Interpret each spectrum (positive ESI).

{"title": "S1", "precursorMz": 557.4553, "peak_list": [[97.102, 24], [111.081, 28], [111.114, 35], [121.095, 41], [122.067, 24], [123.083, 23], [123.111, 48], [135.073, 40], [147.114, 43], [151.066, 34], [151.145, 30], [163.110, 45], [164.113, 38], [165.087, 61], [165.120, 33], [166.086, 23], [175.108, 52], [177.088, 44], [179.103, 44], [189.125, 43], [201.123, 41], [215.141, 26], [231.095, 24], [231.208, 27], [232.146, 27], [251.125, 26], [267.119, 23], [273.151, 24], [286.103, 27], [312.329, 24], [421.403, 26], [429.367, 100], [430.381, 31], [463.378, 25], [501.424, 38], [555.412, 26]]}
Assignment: The ion is C36H61O4+. This scan alone may not settle the call. Much of the strong signal is not assigned to this ion. RT 9.0 min.

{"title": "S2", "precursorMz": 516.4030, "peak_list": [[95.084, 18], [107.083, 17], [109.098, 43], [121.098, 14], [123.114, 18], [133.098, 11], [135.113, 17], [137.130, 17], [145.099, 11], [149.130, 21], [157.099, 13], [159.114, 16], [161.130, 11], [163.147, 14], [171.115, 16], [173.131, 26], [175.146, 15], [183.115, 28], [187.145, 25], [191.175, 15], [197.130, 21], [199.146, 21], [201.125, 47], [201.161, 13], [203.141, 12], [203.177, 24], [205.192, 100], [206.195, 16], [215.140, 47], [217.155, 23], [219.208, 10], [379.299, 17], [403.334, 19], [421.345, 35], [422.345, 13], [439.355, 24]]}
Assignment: Tentative composition C32H54NO4+. This scan alone may not settle the call. Much of the strong signal is not assigned to this ion. RT 8.7 min.

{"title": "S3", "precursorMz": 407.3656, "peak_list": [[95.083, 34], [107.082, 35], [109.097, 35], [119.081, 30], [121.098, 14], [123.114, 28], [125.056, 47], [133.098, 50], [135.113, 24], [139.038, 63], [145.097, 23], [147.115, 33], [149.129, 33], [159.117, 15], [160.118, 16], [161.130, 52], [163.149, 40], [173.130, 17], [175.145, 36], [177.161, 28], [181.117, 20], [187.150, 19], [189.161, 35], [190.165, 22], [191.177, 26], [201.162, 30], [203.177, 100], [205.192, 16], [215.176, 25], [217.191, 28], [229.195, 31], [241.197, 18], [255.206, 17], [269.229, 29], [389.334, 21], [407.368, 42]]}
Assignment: The ion is C30H47+. This scan alone may not settle the call. Much of the strong signal is not assigned to this ion. RT 8.9 min.

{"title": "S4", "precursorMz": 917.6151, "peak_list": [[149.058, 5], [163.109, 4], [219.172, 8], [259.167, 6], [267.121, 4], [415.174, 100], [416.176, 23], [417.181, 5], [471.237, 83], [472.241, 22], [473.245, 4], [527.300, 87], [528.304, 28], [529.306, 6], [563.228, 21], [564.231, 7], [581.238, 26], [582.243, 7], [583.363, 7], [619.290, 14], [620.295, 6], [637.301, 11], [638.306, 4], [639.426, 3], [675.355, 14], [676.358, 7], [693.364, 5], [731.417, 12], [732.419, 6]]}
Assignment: [M+H]+ of C56H84O10; best candidate, uncertain: CC(C)(C)c1cc(CCC(=O)OCC(CO)(COC(=O)CCc2cc(C(C)(C)C)c(O)c(C(C)(C)C)c2)COC(=O)CCc2cc(C(C)(C)C)c(O)c(C(C)(C)C)c2)cc(C(C)(C)C)c1O. This scan alone may not settle the call. RT 8.7 min.
Fragment ions: m/z 415.174 C23H27O7+; m/z 471.237 C27H35O7+; m/z 527.300 C31H43O7+; m/z 563.228 C32H35O9+; m/z 581.238 C32H37O10+; m/z 583.363 C35H51O7+; m/z 619.290 C36H43O9+; m/z 637.301 C36H45O10+; m/z 675.355 C40H51O9+; m/z 693.364 C40H53O10+; m/z 731.417 C44H59O9+
Possible structures for C56H84O10 [M+H]+ (probability): CC(C)(C)c1cc(CCC(=O)OCC(CO)(COC(=O)CCc2cc(C(C)(C)C)c(O)c(C(C)(C)C)c2)COC(=O)CCc2cc(C(C)(C)C)c(O)c(C(C)(C)C)c2)cc(C(C)(C)C)c1O: 68%; something else: 32%

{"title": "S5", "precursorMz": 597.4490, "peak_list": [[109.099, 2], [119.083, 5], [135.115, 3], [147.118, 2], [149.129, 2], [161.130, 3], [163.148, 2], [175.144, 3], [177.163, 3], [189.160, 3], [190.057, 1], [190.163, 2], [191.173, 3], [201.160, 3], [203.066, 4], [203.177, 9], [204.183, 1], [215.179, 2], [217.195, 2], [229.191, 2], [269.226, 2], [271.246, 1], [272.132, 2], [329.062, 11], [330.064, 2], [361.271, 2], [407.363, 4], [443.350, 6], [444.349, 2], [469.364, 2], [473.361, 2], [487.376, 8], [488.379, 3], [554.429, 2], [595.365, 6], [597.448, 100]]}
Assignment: Small ions: 163.148 C12H19+. RT 8.9 min.

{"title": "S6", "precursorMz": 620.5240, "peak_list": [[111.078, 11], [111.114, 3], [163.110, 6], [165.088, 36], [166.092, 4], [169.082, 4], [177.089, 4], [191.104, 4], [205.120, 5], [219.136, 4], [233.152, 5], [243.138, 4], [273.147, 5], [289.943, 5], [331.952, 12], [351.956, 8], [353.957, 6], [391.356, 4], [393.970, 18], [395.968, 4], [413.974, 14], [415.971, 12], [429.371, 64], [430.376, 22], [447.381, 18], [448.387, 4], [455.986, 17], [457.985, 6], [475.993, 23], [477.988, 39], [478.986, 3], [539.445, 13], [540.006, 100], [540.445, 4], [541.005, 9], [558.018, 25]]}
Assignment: Likely formula C38H66O5 ([M+NH4]+, ion C38H70NO5+). Much of the strong signal is not assigned to this ion. RT 8.9 min.

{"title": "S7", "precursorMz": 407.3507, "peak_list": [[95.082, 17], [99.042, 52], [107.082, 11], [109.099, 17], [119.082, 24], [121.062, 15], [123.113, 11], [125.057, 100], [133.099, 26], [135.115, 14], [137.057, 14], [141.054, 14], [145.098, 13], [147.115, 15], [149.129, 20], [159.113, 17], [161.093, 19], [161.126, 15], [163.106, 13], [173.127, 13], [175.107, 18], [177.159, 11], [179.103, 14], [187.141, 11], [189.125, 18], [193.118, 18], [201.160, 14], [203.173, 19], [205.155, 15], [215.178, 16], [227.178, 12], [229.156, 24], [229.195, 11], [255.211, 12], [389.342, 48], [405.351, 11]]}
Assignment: Tentative composition C26H47O3+. This scan alone may not settle the call. Much of the strong signal is not assigned to this ion. RT 9.0 min.

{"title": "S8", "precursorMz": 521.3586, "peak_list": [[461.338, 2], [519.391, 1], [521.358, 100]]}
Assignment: Tentative composition C32H50NaO4+. This scan alone may not settle the call. RT 8.7 min.
Fragment ions: m/z 461.338 C30H46NaO2+; m/z 521.358 precursor

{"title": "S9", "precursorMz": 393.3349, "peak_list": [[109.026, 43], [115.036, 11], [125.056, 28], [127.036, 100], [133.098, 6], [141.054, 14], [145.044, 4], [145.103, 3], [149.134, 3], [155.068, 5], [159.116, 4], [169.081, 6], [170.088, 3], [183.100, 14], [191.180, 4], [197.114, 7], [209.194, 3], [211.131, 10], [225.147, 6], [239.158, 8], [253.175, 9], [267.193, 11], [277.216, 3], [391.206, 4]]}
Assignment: Tentative composition C25H45O3+. This scan alone may not settle the call. Much of the strong signal is not assigned to this ion. RT 8.8 min.

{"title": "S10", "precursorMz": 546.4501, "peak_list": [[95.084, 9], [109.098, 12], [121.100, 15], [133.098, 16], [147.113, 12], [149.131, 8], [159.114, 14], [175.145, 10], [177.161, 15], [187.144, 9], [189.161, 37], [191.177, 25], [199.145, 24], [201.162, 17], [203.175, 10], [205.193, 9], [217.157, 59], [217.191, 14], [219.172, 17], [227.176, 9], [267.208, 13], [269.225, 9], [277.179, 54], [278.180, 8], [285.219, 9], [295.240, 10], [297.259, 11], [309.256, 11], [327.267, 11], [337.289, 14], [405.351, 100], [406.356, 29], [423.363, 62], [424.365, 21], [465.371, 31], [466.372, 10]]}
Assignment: Tentative composition C34H60NO4+. This scan alone may not settle the call. Much of the strong signal is not assigned to this ion. RT 8.7 min.

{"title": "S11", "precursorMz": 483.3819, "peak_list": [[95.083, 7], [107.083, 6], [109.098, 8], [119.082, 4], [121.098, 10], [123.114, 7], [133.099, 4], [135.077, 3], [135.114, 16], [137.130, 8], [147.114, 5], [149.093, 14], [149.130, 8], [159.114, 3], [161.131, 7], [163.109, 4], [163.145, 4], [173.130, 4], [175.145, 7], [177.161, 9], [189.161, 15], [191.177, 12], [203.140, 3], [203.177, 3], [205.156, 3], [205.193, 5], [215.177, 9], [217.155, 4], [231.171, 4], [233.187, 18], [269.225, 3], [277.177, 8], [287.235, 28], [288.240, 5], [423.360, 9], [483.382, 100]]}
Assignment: The ion is C32H51O3+. This scan alone may not settle the call. RT 8.8 min.

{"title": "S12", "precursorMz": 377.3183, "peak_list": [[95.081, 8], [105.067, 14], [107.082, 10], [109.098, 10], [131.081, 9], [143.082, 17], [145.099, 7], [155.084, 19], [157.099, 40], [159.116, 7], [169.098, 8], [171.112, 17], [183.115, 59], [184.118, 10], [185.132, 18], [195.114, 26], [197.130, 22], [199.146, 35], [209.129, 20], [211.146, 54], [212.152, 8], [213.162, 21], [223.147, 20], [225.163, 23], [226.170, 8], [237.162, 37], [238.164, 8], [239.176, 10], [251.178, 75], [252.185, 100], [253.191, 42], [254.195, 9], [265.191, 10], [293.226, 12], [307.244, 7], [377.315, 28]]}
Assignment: Tentative composition C28H41+. This scan alone may not settle the call. Much of the strong signal is not assigned to this ion. RT 9.0 min.

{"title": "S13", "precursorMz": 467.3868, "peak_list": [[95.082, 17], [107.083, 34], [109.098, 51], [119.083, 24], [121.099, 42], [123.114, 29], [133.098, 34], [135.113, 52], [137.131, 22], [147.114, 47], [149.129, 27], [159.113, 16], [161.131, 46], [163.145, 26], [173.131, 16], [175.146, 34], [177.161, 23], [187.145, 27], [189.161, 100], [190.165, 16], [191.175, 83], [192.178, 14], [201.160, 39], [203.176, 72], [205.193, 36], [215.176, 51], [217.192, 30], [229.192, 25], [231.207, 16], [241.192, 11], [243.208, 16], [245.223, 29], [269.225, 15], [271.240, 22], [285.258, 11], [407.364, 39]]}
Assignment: Tentative composition C32H51O2+. This scan alone may not settle the call. Much of the strong signal is not assigned to this ion. RT 9.0 min.

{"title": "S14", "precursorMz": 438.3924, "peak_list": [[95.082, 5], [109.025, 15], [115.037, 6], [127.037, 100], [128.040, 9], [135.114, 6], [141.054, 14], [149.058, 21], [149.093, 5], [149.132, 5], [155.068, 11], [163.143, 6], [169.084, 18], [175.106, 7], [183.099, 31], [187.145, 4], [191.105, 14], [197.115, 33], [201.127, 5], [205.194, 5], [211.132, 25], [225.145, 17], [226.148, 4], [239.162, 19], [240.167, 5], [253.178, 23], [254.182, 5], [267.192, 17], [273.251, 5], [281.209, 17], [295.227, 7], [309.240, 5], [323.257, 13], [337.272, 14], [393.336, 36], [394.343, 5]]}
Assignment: Tentative composition C27H52NO3+. This scan alone may not settle the call. Much of the strong signal is not assigned to this ion. RT 8.8 min.

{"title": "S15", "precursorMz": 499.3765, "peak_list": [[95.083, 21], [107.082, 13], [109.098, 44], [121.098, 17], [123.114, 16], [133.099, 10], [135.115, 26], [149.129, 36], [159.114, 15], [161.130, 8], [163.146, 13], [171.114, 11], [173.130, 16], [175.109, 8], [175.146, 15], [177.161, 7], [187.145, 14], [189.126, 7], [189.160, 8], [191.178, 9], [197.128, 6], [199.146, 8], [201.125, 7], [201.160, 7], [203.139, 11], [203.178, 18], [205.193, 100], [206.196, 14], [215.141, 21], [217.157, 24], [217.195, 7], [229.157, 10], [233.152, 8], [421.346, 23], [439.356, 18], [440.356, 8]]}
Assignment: The ion is C32H51O4+. This scan alone may not settle the call. Much of the strong signal is not assigned to this ion. RT 8.7 min.

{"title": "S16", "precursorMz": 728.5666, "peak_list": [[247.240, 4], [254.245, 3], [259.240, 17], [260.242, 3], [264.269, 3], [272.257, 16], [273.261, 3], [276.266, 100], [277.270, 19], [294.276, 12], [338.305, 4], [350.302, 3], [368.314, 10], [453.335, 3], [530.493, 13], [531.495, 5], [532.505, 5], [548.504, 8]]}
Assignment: The ion is C41H78NO9+. This scan alone may not settle the call. RT 8.8 min.

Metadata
Source: Atta texana
Instrument: maXis
Sample: setting: fungus garden layer D; material: fungus garden; method: C18 reversed phase LC, maXis Q-TOF, ESI positive; extract: dichloromethane-methanol (2:1)
Project: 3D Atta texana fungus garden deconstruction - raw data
